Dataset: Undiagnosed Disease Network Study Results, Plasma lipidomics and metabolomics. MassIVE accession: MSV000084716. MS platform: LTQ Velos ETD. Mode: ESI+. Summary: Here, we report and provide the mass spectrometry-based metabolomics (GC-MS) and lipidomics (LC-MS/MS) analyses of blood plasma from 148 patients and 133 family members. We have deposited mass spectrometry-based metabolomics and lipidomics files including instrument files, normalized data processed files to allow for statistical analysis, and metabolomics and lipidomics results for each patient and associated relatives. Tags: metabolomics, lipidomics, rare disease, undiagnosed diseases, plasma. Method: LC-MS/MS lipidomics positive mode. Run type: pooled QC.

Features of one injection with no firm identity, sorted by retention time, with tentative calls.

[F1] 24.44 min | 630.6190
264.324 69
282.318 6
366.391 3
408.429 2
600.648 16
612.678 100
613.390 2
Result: Ion formula C42H80NO2+; adduct and structure open. A better scan would help confirm this. Much of the strong signal is not assigned to this ion.

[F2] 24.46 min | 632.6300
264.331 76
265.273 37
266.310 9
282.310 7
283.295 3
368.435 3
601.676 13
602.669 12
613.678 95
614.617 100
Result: Likely inorganic or metal-containing ion. A better scan would help confirm this.

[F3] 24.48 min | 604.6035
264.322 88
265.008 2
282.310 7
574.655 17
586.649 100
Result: Ion formula C40H78NO2+; adduct and structure open. A better scan would help confirm this. Much of the strong signal is not assigned to this ion.
